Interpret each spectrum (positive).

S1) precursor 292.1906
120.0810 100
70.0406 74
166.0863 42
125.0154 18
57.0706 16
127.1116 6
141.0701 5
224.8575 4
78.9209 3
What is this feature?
Tentatively Phe-C8:0, CCCCCCCC(=O)NC(Cc1ccccc1)C(=O)O (C17H25NO3, [M+H]+). (p = 0.68). tR 5.1 min.
Annotated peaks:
- 57.0706: C4H9+
- 120.0810: C8H10N+
- 127.1116: C8H15O+
- 141.0701: C11H9+
- 166.0863: C9H12NO2+
Ranked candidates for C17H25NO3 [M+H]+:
- Phe-C8:0, CCCCCCCC(=O)NC(Cc1ccccc1)C(=O)O 0.68
- other 0.32

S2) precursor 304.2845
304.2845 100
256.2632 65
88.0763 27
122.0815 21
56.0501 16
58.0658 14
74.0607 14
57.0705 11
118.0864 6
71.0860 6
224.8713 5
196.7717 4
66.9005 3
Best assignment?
[M+H]+ of C17H37NO3; a weak lead is N,N-bis(2-hydroxyethyl)tridecan-1-amine oxide, CCCCCCCCCCCCC[N+]([O-])(CCO)CCO or something close to it. Likely class: Organonitrogen compounds. (p = 0.55). tR 5.1 min.
Annotated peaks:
- 56.0501: C3H6N+
- 57.0705: C4H9+
- 58.0658: C3H8N+
- 71.0860: C5H11+
- 74.0607: C3H8NO+
- 88.0763: C4H10NO+
- 118.0864: C5H12NO2+
- 122.0815: C4H12NO3+
- 256.2632: C16H34NO+ loss of CH4O2
- 304.2845: C17H38NO3+ precursor
Ranked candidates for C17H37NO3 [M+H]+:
- N,N-bis(2-hydroxyethyl)tridecan-1-amine oxide, CCCCCCCCCCCCC[N+]([O-])(CCO)CCO 0.55
- other 0.45

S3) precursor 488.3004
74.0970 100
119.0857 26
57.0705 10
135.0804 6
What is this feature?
Tentative composition C28H42NO6+. A better scan would help confirm this. (p = 0.71). tR 5.3 min.
Annotated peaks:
- 57.0705: C4H9+
- 74.0970: C4H12N+
- 119.0857: C9H11+
- 135.0804: C9H11O+

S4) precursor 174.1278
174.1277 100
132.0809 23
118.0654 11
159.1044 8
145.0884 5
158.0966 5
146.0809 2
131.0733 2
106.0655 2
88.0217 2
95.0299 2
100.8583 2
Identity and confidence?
Likely 2,2,4-Trimethyl-1,2-dihydroquinoline, CC1=CC(C)(C)Nc2ccccc21 (C12H15N, [M+H]+). Likely class: Quinolines and derivatives. (p = 0.85). tR 5.3 min.
Annotated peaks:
- 106.0655: C7H8N+ loss of C5H8
- 118.0654: C8H8N+ loss of C4H8
- 131.0733: C9H9N+•
- 132.0809: C9H10N+ loss of C3H6
- 145.0884: C10H11N+•
- 158.0966: C11H12N+ loss of CH4
- 159.1044: C11H13N+•
- 174.1277: C12H16N+ precursor
Ranked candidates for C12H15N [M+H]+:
- 2,2,4-Trimethyl-1,2-dihydroquinoline, CC1=CC(C)(C)Nc2ccccc21 0.85
- other 0.15

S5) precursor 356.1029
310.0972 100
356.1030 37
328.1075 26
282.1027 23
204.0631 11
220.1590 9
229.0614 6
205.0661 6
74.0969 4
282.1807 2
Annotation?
Likely Pityriacitrin B, O=C(O)c1cc2c([nH]c3ccccc32)c(C(=O)c2c[nH]c3ccccc23)n1 (C21H13N3O3, [M+H]+). Likely class: Harmala alkaloids. (p = 0.73). tR 5.3 min.
Annotated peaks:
- 229.0614: C12H9N2O3+
- 282.1027: C19H12N3+ loss of C2H2O3
- 310.0972: C20H12N3O+ loss of CH2O2
- 328.1075: C20H14N3O2+ loss of CO
- 356.1030: C21H14N3O3+ precursor
Ranked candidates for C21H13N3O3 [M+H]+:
- Pityriacitrin B, O=C(O)c1cc2c([nH]c3ccccc32)c(C(=O)c2c[nH]c3ccccc23)n1 0.73
- other 0.27

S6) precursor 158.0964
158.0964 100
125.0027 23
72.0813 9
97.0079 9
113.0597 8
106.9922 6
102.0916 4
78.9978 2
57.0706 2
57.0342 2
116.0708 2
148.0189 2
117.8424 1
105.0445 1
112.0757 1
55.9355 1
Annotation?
Tentative composition C11H12N+. May be an in-source fragment. tR 5.3 min.

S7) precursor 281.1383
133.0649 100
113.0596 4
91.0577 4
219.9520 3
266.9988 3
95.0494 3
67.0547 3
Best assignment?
Likely formula C15H20O5 ([M+H]+, ion C15H21O5+). (p = 0.90). tR 5.4 min.
Annotated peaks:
- 113.0596: C6H9O2+
- 133.0649: C9H9O+

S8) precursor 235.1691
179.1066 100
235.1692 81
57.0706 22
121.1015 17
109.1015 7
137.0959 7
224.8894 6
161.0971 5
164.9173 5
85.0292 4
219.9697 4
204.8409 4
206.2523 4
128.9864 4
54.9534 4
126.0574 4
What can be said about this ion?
Likely formula C15H22O2 ([M+H]+, ion C15H23O2+). (p = 0.89). tR 5.4 min.
Annotated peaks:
- 57.0706: C4H9+
- 109.1015: C8H13+
- 121.1015: C9H13+
- 137.0959: C9H13O+ loss of C6H10O
- 161.0971: C11H13O+ loss of C4H10O
- 179.1066: C11H15O2+ loss of C4H8
- 235.1692: C15H23O2+ precursor
Ranked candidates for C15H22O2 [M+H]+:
- 3,5-Ditert-butyl-4-hydroxybenzaldehyde, CC(C)(C)c1cc(C=O)cc(C(C)(C)C)c1O 0.13
- butyl 4-(2-methylpropyl)benzoate, CCCCOC(=O)c1ccc(CC(C)C)cc1 0.05
- butyl 4-tert-butylbenzoate, CCCCOC(=O)c1ccc(C(C)(C)C)cc1 0.03
- other 0.79

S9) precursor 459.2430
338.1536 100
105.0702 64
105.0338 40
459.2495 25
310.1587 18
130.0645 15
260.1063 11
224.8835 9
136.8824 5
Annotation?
Tentative formulas, best first: C32H31N2O+, score 0.75. Top candidate: [M+H]+ of C32H30N2O. Under C32H31N2O+: main product ions: 338.1536 C24H20NO+, 310.1587 C23H20N+, 260.1063 C18H14NO+, 130.0645 C9H8N+, 105.0702 C8H9+, 105.0338 C7H5O+. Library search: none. tR 5.4 min.

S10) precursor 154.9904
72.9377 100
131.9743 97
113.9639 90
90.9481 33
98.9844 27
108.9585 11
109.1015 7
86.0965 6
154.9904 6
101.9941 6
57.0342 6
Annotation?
Likely inorganic or metal-containing ion. (p = 0.80). tR 5.5 min.

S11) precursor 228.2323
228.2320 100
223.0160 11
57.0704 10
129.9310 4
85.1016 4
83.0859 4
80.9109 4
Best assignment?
Composition C14H30NO+; not identified further. tR 5.5 min.

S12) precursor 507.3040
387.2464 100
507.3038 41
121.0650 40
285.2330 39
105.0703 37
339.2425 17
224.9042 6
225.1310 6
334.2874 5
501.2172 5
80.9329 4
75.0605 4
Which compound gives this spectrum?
Small ions: 121.0650 C8H9O+, 105.0703 C8H9+. Tentative formulas, best first: C31H43N2O2S+, score 0.14. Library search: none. tR 5.5 min.

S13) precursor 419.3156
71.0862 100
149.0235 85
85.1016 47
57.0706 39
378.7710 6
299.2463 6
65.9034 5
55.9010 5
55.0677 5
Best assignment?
Likely formula C26H42O4 ([M+H]+, ion C26H43O4+). (p = 0.97). tR 5.5 min.
Annotated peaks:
- 57.0706: C4H9+
- 71.0862: C5H11+
- 85.1016: C6H13+
- 149.0235: C8H5O3+
Ranked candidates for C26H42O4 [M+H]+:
- Diisononyl phthalate, CC(C)CCCCCCOC(=O)c1ccccc1C(=O)OCCCCCCC(C)C 0.30
- Bis(3,5,5-trimethylhexyl) phthalate, CC(CCOC(=O)c1ccccc1C(=O)OCCC(C)CC(C)(C)C)CC(C)(C)C 0.05
- bis(2,4-dimethylheptyl) benzene-1,2-dicarboxylate, CCCC(C)CC(C)COC(=O)c1ccccc1C(=O)OCC(C)CC(C)CCC 0.03
- other 0.62

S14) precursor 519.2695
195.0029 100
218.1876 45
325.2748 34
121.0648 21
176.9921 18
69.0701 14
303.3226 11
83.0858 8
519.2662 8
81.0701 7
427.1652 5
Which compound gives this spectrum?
Likely formula C23H45O9P ([M+Na]+, ion C23H45NaO9P+). Likely class: Glycerophospholipids. (p = 0.90). tR 5.5 min.
Annotated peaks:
- 69.0701: C5H9+
- 81.0701: C6H9+
- 83.0858: C6H11+
- 121.0648: C8H9O+
- 176.9921: C3H7NaO5P+
- 195.0029: C3H9NaO6P+
- 325.2748: C20H37O3+
- 519.2662: C23H45NaO9P+ precursor

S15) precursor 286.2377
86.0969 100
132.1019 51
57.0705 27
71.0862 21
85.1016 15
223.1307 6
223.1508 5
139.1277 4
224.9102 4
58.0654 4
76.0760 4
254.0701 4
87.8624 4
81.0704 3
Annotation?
[M+H]+ of C16H31NO3; a weak lead is 2-(decanoylamino)hexanoic acid, CCCCCCCCCC(=O)NC(CCCC)C(=O)O or something close to it. (p = 0.51). tR 5.6 min.
Annotated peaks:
- 57.0705: C4H9+
- 58.0654: C3H8N+
- 71.0862: C5H11+
- 85.1016: C6H13+
- 86.0969: C5H12N+
- 132.1019: C6H14NO2+
Ranked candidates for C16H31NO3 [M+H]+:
- Leu-C10:0, CCCCCCCCCC(=O)NC(CC(C)C)C(=O)O 0.30
- 2-(decanoylamino)hexanoic acid, CCCCCCCCCC(=O)NC(CCCC)C(=O)O 0.04
- 2-(decanoylamino)-3-methylpentanoic acid, CCCCCCCCCC(=O)NC(C(=O)O)C(C)CC (in silico) 0.03
- other 0.63

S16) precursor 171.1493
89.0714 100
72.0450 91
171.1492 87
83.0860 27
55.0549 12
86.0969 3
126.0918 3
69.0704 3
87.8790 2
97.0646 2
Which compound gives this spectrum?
Likely formula C9H18N2O ([M+H]+, ion C9H19N2O+). (p = 0.90). tR 5.6 min.
Annotated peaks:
- 55.0549: C4H7+
- 72.0450: C3H6NO+ loss of C6H13N
- 83.0860: C6H11+ loss of C3H8N2O
- 89.0714: C3H9N2O+ loss of C6H10
- 171.1492: C9H19N2O+ precursor
Ranked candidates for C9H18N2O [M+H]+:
- 3-Cyclohexyl-1,1-dimethylurea, CN(C)C(=O)NC1CCCCC1 0.28
- other 0.72

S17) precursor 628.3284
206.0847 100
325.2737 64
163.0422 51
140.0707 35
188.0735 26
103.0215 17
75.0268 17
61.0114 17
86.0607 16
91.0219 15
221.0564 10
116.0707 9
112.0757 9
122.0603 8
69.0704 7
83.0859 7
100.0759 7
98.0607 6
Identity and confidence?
Small ions: 140.0707 C7H10NO2+, 122.0603 C7H8NO+, 116.0707 C5H10NO2+, 112.0757 C6H10NO+, 100.0759 C5H10NO+, 98.0607 C5H8NO+, 83.0859 C6H11+, 69.0704 C5H9+. No formula scored well. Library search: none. tR 5.6 min.

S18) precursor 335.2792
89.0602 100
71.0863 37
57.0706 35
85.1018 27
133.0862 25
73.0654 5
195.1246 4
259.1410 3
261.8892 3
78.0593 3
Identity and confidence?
[M+H]+ of C18H38O5; a weak lead is 2-[2-[2-(2-decoxyethoxy)ethoxy]ethoxy]ethanol, CCCCCCCCCCOCCOCCOCCOCCO or something close to it. (p = 0.69). tR 5.7 min.
Annotated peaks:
- 57.0706: C4H9+
- 71.0863: C5H11+
- 73.0654: C4H9O+
- 85.1018: C6H13+
Ranked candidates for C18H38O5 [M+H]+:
- 2-[2-[2-(2-decoxyethoxy)ethoxy]ethoxy]ethanol, CCCCCCCCCCOCCOCCOCCOCCO 0.69
- other 0.31

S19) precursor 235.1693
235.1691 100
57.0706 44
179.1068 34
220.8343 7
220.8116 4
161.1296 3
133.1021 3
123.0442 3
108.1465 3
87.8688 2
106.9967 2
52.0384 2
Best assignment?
Likely 3,5-Ditert-butyl-4-hydroxybenzaldehyde, CC(C)(C)c1cc(C=O)cc(C(C)(C)C)c1O (C15H22O2, [M+H]+). (p = 0.86). tR 5.7 min.
Annotated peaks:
- 57.0706: C4H9+ (piece *C(C)(C)C)
- 123.0442: C7H7O2+
- 133.1021: C10H13+
- 179.1068: C11H15O2+ (piece *c1cc(C=O)cc(C(C)(C)C)c1O)
- 235.1691: C15H23O2+ precursor
Ranked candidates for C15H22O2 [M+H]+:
- 3,5-Ditert-butyl-4-hydroxybenzaldehyde, CC(C)(C)c1cc(C=O)cc(C(C)(C)C)c1O 0.86
- 3,5-Di-tert-butylsalicylaldehyde, CC(C)(C)c1cc(C=O)c(O)c(C(C)(C)C)c1 0.06
- other 0.08

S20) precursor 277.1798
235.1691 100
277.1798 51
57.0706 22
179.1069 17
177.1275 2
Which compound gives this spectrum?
[M+H]+ of C17H24O3; a weak lead is (2,6-ditert-butyl-4-formylphenyl) acetate, CC(=O)Oc1c(C(C)(C)C)cc(C=O)cc1C(C)(C)C or something close to it. (p = 0.51). tR 5.7 min.
Annotated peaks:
- 57.0706: C4H9+
- 179.1069: C11H15O2+ loss of C6H10O
- 235.1691: C15H23O2+ loss of C2H2O
- 277.1798: C17H25O3+ precursor
Ranked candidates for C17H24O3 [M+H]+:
- (2,6-ditert-butyl-4-formylphenyl) acetate, CC(=O)Oc1c(C(C)(C)C)cc(C=O)cc1C(C)(C)C 0.31
- (2,4-ditert-butyl-6-formylphenyl) acetate, CC(=O)Oc1c(C=O)cc(C(C)(C)C)cc1C(C)(C)C 0.05
- (3,6-ditert-butyl-2-formylphenyl) acetate, CC(=O)Oc1c(C(C)(C)C)ccc(C(C)(C)C)c1C=O 0.03
- CC(=O)OC=C1C=C(C(C)(C)C)C(=O)C(C(C)(C)C)=C1 0.03
- other 0.58

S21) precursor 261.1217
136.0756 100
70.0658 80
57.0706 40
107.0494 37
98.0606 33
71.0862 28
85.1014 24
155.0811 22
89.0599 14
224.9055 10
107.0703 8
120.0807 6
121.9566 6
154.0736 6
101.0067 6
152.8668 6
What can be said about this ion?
Small ions: 136.0756 C8H10NO+, 120.0807 C8H10N+, 107.0703 C4H11O3+, 107.0494 C7H7O+, 98.0606 C5H8NO+, 89.0599 C4H9O2+, 85.1014 C6H13+, 70.0658 C4H8N+. Possible markers: 136.0756 (tyrosine immonium), 70.0658 (proline immonium). No formula scored well. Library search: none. tR 5.7 min.

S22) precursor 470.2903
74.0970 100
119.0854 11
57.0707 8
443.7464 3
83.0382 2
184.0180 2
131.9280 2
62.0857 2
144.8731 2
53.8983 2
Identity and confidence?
Tentative formulas, best first: C28H40NO5+, score 0.60. Top candidate: [M+H]+ of C28H39NO5. Under C28H40NO5+: assigned ions: 119.0854 C9H11+, 74.0970 C4H12N+, 57.0707 C4H9+. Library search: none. tR 5.7 min.

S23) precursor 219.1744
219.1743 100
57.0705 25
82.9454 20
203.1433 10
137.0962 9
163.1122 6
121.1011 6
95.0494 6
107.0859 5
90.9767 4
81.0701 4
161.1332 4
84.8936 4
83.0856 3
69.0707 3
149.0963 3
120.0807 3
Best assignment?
Losses from the precursor: C4H8 to 163.1122. Small ions: 163.1122 C11H15O+, 161.1332 C12H17+, 149.0963 C10H13O+, 137.0962 C9H13O+, 121.1011 C9H13+, 107.0859 C8H11+, 95.0494 C6H7O+, 83.0856 C6H11+, 81.0701 C6H9+, 57.0705 C4H9+. No formula scored well. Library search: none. tR 5.8 min.

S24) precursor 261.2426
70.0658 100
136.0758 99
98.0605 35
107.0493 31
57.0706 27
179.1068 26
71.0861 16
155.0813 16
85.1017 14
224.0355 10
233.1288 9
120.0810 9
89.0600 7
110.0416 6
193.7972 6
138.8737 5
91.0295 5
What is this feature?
Small ions: 89.0600 C4H9O2+, 85.1017 C6H13+, 71.0861 C5H11+. No formula scored well. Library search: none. tR 5.8 min.

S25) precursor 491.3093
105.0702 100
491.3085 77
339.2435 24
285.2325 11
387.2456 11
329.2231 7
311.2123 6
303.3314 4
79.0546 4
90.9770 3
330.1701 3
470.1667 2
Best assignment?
Small ions: 105.0702 C8H9+. Tentative formulas, best first: C25H44N2NaO6+, score 0.09. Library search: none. tR 5.8 min.

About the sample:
Organism or sample type: Escherichia coli
Acquired on: Q Exactive HF
Preparation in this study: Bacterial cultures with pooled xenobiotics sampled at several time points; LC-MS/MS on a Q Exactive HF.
Sample: method: Q Exactive HF; time: time point 9; treatment: control (no xenobiotics)
Dataset: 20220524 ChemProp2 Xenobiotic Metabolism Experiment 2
